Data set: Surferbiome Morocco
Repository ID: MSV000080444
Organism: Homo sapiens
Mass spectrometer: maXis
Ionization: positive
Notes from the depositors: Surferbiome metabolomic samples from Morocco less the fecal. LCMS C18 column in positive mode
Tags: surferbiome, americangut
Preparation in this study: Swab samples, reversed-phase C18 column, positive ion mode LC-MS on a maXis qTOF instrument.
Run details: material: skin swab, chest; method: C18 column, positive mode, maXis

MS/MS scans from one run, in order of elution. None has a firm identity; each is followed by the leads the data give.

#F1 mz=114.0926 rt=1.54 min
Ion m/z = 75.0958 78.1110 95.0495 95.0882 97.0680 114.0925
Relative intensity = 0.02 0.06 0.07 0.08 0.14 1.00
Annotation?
Ion formula probably C6H12NO+.

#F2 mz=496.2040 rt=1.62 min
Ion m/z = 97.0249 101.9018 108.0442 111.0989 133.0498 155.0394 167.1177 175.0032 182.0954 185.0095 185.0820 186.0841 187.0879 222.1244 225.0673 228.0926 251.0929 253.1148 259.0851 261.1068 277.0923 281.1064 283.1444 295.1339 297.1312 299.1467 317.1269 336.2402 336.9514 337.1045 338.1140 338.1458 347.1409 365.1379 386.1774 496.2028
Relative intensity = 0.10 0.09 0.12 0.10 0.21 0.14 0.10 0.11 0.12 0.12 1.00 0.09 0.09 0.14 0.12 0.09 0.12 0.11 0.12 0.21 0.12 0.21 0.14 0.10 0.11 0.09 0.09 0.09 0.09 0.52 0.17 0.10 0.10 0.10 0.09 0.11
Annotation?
Ion formula probably C20H34NO13+. This scan alone may not settle the call.
Peak formulas, by exact mass: 496.2028 C20H34NO13+ precursor | 338.1458 C13H24NO9+ | 338.1140 C12H20NO10+ | 317.1269 C14H21O8+ | 277.0923 C11H17O8+ | 259.0851 C11H15O7+ | 251.0929 C13H15O5+ | 185.0820 C9H13O4+ | 185.0095 C7H5O6+ | 133.0498 C5H9O4+

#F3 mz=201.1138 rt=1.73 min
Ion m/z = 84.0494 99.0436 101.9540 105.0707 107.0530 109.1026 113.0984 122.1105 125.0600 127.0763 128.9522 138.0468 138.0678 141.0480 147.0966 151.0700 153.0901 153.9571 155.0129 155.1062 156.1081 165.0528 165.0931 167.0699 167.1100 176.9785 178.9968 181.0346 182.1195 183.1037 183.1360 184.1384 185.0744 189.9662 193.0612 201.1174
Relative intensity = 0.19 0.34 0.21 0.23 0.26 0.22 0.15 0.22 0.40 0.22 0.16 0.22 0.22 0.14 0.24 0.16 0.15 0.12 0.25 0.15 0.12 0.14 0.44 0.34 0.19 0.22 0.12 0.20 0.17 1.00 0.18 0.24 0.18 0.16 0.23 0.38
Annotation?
The ion is C10H17O4+.

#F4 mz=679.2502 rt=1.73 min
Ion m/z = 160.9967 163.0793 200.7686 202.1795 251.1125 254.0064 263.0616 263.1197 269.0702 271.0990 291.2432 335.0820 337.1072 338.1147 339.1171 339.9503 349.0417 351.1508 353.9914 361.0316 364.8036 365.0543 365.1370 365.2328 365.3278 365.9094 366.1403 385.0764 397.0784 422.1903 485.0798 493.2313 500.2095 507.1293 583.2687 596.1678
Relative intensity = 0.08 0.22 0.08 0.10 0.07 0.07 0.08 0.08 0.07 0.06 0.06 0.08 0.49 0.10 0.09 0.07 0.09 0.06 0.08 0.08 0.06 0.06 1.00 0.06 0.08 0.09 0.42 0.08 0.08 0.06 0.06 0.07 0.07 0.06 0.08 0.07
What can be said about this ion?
Ion formula probably C35H35N8O5S+.
Ranked candidates for C35H34N8O5S [M+H]+: 20% [C-]#[N+]C(=Cc1cc2c(s1)-c1ccc(N(C)CCOC(=O)NCc3ccc(COc4nc(N)nc5nc[nH]c45)cc3)cc1C2(C)C)C(=O)OC | 12% COC(=O)C(C#N)=Cc1cc2c(s1)-c1ccc(N(C)CCOC(=O)NCc3ccc(COc4nc(N)nc5nc[nH]c45)cc3)cc1C2(C)C | 68% other
Peak formulas, by exact mass: 485.0798 C22H13N8O4S+ | 202.1795 C7H20N7+ | 163.0793 C7H15O2S+

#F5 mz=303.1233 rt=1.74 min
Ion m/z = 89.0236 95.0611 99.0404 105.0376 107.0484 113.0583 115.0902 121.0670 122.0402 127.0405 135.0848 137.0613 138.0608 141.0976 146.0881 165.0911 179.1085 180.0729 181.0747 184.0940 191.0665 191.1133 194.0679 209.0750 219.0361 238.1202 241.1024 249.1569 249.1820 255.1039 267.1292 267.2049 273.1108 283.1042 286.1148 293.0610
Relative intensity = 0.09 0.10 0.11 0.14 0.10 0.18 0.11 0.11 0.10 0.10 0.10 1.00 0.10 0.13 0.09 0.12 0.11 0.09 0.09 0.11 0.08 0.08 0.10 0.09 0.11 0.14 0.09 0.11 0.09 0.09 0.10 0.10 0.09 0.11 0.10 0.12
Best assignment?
Ion formula probably C17H19O5+. This scan alone may not settle the call.

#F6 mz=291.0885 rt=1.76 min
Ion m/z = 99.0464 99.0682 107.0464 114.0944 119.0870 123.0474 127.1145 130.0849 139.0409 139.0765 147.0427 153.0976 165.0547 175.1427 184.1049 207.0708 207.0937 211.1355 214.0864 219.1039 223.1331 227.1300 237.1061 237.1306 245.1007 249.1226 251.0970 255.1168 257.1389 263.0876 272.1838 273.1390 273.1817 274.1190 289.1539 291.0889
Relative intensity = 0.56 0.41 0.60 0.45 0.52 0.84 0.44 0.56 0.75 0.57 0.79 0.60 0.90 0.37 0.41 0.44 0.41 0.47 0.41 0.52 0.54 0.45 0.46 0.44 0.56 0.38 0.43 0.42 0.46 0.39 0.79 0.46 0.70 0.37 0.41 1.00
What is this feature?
Ion formula probably C15H15O6+. Some main peaks are unassigned, so the spectrum may be mixed.

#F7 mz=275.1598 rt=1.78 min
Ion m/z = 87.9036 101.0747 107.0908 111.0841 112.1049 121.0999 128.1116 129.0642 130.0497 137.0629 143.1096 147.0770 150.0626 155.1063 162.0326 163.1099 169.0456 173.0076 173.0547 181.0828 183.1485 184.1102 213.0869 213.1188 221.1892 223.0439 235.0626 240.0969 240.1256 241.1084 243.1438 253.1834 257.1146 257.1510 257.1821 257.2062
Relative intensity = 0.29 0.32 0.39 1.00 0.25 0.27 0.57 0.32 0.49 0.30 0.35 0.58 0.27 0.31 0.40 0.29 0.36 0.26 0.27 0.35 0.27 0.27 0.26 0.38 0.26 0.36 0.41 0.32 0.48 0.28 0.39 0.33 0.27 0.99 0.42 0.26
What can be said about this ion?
Neutral losses: H2O to 257.1510.

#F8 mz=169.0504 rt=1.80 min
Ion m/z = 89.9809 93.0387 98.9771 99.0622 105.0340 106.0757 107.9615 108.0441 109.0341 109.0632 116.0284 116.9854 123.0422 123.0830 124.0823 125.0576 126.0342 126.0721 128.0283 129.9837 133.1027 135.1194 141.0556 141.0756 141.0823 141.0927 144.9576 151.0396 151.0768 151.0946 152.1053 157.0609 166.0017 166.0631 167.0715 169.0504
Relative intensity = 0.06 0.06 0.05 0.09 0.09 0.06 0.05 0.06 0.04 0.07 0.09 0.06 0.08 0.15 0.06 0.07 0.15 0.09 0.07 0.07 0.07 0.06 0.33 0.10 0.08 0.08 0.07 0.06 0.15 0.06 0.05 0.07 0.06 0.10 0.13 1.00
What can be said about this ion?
Ion formula probably C8H9O4+.

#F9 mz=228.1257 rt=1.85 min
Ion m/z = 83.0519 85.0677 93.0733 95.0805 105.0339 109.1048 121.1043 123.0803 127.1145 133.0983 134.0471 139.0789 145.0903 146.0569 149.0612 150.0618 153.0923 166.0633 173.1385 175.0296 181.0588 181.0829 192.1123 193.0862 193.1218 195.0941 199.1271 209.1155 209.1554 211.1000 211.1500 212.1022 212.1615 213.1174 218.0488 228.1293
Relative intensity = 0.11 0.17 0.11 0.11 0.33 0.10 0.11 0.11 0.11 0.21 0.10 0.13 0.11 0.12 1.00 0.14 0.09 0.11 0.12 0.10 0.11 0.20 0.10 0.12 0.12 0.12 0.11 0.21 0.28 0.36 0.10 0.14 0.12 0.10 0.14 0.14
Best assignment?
Ion formula probably C11H18NO4+. This scan alone may not settle the call.

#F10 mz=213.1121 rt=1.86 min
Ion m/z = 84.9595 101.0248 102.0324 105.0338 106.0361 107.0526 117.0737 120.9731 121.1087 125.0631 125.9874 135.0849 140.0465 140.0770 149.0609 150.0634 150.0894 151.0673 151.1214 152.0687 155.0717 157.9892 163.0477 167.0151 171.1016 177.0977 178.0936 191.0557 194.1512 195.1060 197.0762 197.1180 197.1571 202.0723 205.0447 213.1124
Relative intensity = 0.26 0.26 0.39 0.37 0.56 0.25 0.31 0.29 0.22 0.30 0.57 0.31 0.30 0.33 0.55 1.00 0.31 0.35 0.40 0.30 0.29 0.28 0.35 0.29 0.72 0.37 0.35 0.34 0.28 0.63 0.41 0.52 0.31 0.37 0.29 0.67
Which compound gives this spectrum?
Ion formula probably C11H17O4+. This scan alone may not settle the call. Some main peaks are unassigned, so the spectrum may be mixed.

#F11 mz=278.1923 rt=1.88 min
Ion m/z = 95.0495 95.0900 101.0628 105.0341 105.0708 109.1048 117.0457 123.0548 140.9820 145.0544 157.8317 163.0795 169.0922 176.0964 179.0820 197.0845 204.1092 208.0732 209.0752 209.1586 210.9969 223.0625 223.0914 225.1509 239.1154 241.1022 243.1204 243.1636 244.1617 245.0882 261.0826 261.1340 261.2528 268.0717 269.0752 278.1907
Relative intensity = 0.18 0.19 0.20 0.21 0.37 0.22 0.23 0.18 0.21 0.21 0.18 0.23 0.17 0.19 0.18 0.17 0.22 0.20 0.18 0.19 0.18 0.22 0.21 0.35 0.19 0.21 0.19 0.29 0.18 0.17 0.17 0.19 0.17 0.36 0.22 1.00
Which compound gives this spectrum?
Ion formula probably C20H24N+. This scan alone may not settle the call. Some main peaks are unassigned, so the spectrum may be mixed.

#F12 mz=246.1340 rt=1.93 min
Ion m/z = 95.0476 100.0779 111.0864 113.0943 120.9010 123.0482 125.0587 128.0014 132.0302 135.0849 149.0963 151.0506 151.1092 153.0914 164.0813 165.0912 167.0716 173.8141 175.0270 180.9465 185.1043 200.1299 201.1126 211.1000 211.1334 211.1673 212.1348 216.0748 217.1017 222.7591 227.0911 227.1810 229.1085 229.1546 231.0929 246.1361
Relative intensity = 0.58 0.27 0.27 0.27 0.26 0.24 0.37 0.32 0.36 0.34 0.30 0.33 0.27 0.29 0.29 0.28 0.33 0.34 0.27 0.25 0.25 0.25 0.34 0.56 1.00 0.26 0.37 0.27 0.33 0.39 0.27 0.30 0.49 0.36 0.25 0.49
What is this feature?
Ion formula probably C11H20NO5+. This scan alone may not settle the call. Some main peaks are unassigned, so the spectrum may be mixed.

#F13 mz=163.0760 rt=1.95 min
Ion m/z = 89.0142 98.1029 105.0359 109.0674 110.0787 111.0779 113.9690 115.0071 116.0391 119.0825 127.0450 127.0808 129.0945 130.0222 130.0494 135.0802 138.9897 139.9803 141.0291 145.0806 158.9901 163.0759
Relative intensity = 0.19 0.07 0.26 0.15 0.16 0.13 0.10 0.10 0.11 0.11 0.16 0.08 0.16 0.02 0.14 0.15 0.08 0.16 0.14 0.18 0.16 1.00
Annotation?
Ion formula probably C10H11O2+. This scan alone may not settle the call.

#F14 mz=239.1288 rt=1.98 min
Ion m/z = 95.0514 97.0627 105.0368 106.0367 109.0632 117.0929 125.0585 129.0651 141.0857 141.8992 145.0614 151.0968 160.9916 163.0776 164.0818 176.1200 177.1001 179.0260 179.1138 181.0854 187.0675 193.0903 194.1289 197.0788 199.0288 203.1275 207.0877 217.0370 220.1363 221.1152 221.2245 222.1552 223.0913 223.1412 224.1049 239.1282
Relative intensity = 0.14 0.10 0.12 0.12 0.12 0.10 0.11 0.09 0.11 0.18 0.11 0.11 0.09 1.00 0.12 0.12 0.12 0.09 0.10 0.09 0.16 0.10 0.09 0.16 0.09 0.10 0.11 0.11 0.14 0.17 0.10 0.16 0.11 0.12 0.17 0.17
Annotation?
Ion formula probably C13H19O4+.

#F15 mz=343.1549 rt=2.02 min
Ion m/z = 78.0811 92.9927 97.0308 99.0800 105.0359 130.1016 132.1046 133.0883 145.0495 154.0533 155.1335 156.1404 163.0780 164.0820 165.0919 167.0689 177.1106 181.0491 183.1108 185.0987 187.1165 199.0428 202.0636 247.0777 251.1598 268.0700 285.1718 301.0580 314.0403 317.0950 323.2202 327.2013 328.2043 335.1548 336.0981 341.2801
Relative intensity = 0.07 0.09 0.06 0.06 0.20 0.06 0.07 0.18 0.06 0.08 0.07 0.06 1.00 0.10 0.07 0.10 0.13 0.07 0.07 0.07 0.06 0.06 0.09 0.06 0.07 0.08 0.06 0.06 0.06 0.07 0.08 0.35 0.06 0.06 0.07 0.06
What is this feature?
Likely Di(propylene glycol) dibenzoate, CC(COCC(C)OC(=O)c1ccccc1)OC(=O)c1ccccc1 or a close isomer (C20H22O5, [M+H]+).
Ranked candidates for C20H22O5 [M+H]+: 43% Di(propylene glycol) dibenzoate, CC(COCC(C)OC(=O)c1ccccc1)OC(=O)c1ccccc1 | 7% 3-(3-benzoyloxypropoxy)propyl benzoate, O=C(OCCCOCCCOC(=O)c1ccccc1)c1ccccc1 | 6% 2-(2-benzoyloxypropoxy)propyl benzoate, CC(COC(=O)c1ccccc1)OCC(C)OC(=O)c1ccccc1 | 44% other
Peak formulas, by exact mass: 247.0777 C17H11O2+ (loss of C3H12O3) | 199.0428 C12H7O3+ | 185.0987 C13H13O+ | 165.0919 C10H13O2+ | 163.0780 C10H11O2+ | 145.0495 C6H9O4+ | 105.0359 C7H5O+ | 99.0800 C6H11O+ | 97.0308 C5H5O2+

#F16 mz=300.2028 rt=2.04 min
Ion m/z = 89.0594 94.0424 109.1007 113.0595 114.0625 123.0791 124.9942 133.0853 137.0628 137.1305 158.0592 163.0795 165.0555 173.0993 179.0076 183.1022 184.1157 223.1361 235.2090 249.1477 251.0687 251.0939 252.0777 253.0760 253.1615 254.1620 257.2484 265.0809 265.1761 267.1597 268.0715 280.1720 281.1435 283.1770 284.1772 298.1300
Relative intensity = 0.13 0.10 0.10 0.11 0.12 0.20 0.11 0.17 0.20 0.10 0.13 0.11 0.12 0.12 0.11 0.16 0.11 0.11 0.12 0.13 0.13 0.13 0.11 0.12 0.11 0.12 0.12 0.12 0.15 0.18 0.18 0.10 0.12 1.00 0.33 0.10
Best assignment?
The ion is C12H30NO7+. This scan alone may not settle the call. Some main peaks are unassigned, so the spectrum may be mixed.
